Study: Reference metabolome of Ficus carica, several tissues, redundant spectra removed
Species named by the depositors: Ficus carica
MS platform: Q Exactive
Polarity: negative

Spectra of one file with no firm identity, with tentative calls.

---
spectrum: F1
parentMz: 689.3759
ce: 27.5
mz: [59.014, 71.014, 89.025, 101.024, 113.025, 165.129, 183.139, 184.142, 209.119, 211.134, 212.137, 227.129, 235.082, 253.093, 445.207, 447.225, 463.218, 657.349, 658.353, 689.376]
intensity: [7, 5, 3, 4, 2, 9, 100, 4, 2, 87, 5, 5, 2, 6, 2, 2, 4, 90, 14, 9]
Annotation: C34H57O14-; most likely C34H58O14 as [M-H]-. No structure assigned. Confidence 0.89.
Annotated peaks: 59.014 C2H3O2- | 71.014 C3H3O2- | 101.024 C4H5O3- | 165.129 C11H17O- | 183.139 C11H19O2- | 211.134 C12H19O3- | 227.129 C12H19O4- | 253.093 C9H17O8- | 657.349 C33H53O13- | 689.376 C34H57O14- precursor

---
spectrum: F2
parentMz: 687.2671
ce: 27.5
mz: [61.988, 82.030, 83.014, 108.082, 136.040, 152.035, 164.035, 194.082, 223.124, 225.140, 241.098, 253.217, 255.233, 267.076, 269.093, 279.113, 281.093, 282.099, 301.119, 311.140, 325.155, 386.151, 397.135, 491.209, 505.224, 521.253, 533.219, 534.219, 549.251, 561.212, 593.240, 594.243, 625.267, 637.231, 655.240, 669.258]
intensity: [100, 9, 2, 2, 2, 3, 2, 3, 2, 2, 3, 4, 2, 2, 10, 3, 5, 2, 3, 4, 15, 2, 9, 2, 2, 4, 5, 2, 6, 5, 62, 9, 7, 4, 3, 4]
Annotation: Tentative composition C36H39N4O10-. Confidence 0.74.
Annotated peaks: 82.030 C4H4NO- | 281.093 C16H13N2O3- | 311.140 C18H19N2O3- | 533.219 C31H33O8- | 625.267 C35H37N4O7-

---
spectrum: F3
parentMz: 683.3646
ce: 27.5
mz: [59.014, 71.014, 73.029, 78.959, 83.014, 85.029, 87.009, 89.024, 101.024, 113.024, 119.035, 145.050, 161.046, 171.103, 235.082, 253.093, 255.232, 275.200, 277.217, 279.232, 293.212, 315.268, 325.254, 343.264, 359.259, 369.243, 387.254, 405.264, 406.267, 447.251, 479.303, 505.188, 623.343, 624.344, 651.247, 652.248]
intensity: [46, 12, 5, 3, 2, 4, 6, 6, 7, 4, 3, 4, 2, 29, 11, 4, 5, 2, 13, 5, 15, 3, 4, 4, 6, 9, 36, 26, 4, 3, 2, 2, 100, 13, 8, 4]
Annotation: Precursor loses C2H4O2 to 623.343. Ranked ion formulas (unconfirmed): C35H55O13-, score 0.85. Under C35H55O13-: main product ions: 623.343 C33H51O11-, 405.264 C24H37O5-, 387.254 C24H35O4-, 369.243 C24H33O3-, 359.259 C23H35O3-, 293.212 C18H29O3-, 277.217 C18H29O2-, 253.093 C9H17O8-, 235.082 C9H15O7-, 171.103 C9H15O3-, 145.050 C6H9O4-, 113.024 C5H5O3-, 101.024 C4H5O3-, 89.024 C3H5O3-, 87.009 C3H3O3-, 73.029 C3H5O2-, 71.014 C3H3O2-, 59.014 C2H3O2-. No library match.

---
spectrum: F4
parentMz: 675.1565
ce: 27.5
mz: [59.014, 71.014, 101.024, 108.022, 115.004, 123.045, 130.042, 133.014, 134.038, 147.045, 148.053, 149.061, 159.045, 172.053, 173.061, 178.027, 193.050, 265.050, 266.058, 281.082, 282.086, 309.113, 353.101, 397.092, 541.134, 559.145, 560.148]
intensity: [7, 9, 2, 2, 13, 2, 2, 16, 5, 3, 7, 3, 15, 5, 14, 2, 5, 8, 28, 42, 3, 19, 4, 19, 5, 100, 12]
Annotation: By mass alone: 115.004 C4H3O4-, 71.014 C3H3O2-, 59.014 C2H3O2-. Formula: undetermined. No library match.

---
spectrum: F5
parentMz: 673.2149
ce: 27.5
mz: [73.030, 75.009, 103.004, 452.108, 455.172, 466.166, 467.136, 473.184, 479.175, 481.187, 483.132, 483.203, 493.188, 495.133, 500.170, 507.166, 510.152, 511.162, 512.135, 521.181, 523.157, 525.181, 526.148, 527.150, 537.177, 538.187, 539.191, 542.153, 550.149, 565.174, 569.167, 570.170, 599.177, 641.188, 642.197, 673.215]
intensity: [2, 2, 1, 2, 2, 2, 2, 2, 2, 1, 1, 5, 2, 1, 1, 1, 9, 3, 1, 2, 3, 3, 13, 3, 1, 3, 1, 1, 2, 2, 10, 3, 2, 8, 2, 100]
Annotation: Precursor loses CH4O to 641.188, C6H10O5 to 511.162. By mass alone: 103.004 C3H3O4-, 75.009 C2H3O3-, 73.030 C3H5O2-. Formula: undetermined. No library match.

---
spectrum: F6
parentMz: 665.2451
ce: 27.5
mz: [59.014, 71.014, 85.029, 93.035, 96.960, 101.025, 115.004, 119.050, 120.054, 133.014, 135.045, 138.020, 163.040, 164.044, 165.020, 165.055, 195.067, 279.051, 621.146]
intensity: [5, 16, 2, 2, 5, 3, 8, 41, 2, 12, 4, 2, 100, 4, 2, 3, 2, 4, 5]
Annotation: C32H41O15-; most likely C32H42O15 as [M-H]-. No structure assigned. Confidence 0.73.
Annotated peaks: 59.014 C2H3O2- | 71.014 C3H3O2- | 115.004 C4H3O4- | 119.050 C8H7O- | 133.014 C4H5O5- | 163.040 C9H7O3- | 279.051 C13H11O7-

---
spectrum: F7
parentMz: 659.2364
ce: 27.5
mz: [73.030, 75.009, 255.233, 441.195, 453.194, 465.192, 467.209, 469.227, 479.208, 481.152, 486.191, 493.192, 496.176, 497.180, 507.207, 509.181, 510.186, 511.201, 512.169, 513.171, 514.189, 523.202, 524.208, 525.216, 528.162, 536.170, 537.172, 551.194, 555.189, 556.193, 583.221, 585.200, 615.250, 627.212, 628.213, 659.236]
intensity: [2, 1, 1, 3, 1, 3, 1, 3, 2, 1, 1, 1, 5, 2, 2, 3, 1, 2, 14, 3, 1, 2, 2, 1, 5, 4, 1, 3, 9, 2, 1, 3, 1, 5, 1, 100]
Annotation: Precursor loses CH4O to 627.212. By mass alone: 75.009 C2H3O3-, 73.030 C3H5O2-. Formula: undetermined. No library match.

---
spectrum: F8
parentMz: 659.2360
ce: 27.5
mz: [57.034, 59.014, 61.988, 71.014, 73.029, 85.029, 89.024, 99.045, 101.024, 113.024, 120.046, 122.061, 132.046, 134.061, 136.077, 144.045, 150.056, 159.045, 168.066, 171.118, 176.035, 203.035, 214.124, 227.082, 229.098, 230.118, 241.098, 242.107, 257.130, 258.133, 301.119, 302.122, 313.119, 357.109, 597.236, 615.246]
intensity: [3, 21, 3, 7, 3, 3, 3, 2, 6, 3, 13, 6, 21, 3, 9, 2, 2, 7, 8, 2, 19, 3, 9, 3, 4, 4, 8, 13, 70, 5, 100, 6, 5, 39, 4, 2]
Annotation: By mass alone: 136.077 C8H10NO-, 122.061 C7H8NO-, 101.024 C4H5O3-, 71.014 C3H3O2-, 59.014 C2H3O2-. Ranked ion formulas (unconfirmed): C34H35N4O10-, score 0.12. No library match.

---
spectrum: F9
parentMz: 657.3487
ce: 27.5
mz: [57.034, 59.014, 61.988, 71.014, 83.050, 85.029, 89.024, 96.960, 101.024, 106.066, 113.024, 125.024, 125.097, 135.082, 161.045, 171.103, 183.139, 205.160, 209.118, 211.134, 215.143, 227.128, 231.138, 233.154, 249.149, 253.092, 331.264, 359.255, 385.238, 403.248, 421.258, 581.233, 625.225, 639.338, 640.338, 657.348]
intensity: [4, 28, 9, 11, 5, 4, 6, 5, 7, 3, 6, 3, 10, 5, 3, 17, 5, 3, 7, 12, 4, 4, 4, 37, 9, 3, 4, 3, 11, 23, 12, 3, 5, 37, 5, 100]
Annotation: Tentative composition C33H53O13-. Class: Steroids and steroid derivatives. Confidence 0.81.
Annotated peaks: 57.034 C3H5O- | 59.014 C2H3O2- | 71.014 C3H3O2- | 83.050 C5H7O- | 85.029 C4H5O2- | 89.024 C3H5O3- | 101.024 C4H5O3- | 113.024 C5H5O3- | 125.024 C6H5O3- | 125.097 C8H13O- | 135.082 C9H11O- | 161.045 C6H9O5- | 171.103 C9H15O3- | 183.139 C11H19O2- | 205.160 C14H21O- | 209.118 C12H17O3- | 211.134 C12H19O3- | 233.154 C15H21O2- | 249.149 C15H21O3- | 331.264 C22H35O2- | 639.338 C33H51O12- | 657.348 C33H53O13- precursor

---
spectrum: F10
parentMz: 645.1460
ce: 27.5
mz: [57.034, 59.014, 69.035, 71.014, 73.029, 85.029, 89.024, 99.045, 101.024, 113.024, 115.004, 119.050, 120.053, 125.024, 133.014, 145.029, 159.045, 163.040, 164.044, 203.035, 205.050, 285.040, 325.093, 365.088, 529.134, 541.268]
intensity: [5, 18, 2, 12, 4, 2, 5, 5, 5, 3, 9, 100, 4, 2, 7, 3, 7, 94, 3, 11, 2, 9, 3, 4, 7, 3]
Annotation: Tentative composition C30H29O16-. Confidence 0.83.
Annotated peaks: 57.034 C3H5O- | 59.014 C2H3O2- | 71.014 C3H3O2- | 89.024 C3H5O3- | 99.045 C5H7O2- | 101.024 C4H5O3- | 115.004 C4H3O4- | 119.050 C8H7O- | 133.014 C4H5O5- | 159.045 C10H7O2- | 163.040 C9H7O3- | 203.035 C11H7O4- | 365.088 C17H17O9-

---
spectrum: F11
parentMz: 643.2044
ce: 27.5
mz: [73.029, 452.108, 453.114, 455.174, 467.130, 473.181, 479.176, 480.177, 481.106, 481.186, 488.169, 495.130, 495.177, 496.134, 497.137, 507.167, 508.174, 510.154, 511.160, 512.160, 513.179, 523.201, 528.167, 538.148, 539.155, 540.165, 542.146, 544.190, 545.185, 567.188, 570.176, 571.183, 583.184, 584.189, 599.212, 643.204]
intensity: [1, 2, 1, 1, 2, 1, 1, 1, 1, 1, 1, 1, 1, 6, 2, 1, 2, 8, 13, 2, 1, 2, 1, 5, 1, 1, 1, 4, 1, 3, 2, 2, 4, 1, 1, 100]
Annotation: Tentative composition C33H31N4O10-. Confidence 0.56.
Annotated peaks: 73.029 C3H5O2- | 453.114 C31H17O4- | 455.174 C26H23N4O4- | 480.177 C25H26N3O7- | 481.106 C27H17N2O7- | 488.169 C23H26N3O9- | 495.130 C26H23O10- | 495.177 C26H27N2O8- | 508.174 C26H26N3O8- | 510.154 C25H24N3O9- | 528.167 C30H26NO8- | 538.148 C26H24N3O10- | 540.165 C26H26N3O10- | 542.146 C30H24NO9- | 545.185 C32H25N4O5- | 567.188 C31H27N4O7- | 570.176 C30H26N4O8-• | 571.183 C30H27N4O8- | 583.184 C31H27N4O8- | 643.204 C33H31N4O10- precursor

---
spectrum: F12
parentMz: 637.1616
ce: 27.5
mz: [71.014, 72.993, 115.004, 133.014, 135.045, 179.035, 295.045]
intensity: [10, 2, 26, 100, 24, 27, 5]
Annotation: Tentative composition C25H33O19-. Confidence 0.82.
Annotated peaks: 71.014 C3H3O2- | 115.004 C4H3O4- | 133.014 C4H5O5- | 135.045 C8H7O2- | 179.035 C9H7O4-

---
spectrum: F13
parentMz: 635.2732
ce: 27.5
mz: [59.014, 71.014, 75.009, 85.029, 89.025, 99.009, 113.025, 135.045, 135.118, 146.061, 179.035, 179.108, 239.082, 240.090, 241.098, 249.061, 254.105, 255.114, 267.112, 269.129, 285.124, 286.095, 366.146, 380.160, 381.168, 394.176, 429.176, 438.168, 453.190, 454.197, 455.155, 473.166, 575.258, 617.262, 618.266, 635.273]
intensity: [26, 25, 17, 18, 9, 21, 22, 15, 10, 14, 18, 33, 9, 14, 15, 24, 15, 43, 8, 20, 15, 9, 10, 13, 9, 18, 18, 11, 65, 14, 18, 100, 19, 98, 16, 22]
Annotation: By mass alone: 135.118 C10H15-, 113.025 C5H5O3-, 99.009 C4H3O3-, 89.025 C3H5O3-, 85.029 C4H5O2-, 75.009 C2H3O3-, 71.014 C3H3O2-, 59.014 C2H3O2-. Formula: undetermined. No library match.

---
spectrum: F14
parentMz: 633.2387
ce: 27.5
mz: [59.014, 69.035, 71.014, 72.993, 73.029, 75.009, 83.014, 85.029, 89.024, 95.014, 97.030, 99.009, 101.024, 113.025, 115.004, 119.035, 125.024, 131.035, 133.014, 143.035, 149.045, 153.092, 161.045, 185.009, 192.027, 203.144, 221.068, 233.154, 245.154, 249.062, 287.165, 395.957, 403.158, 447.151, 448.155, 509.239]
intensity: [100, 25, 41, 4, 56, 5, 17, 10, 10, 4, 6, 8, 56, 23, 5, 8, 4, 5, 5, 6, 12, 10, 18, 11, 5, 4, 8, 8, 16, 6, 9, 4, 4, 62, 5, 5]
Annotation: By mass alone: 119.035 C4H7O4-, 113.025 C5H5O3-, 101.024 C4H5O3-, 99.009 C4H3O3-, 97.030 C5H5O2-, 89.024 C3H5O3-, 85.029 C4H5O2-, 83.014 C4H3O2-, 75.009 C2H3O3-, 73.029 C3H5O2-, 71.014 C3H3O2-, 69.035 C4H5O-, 59.014 C2H3O2-. Ranked ion formulas (unconfirmed): C28H41O16-, score 0.36. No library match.

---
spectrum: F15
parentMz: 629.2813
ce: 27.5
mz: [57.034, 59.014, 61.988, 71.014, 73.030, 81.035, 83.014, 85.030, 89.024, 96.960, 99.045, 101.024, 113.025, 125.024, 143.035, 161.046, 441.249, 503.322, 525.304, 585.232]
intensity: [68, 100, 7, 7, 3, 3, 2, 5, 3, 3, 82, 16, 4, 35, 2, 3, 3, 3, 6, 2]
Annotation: C30H45O14-; most likely C30H46O14 as [M-H]-. No structure assigned. Confidence 0.79.
Annotated peaks: 57.034 C3H5O- | 59.014 C2H3O2- | 71.014 C3H3O2- | 85.030 C4H5O2- | 99.045 C5H7O2- | 101.024 C4H5O3- | 113.025 C5H5O3- | 125.024 C6H5O3-
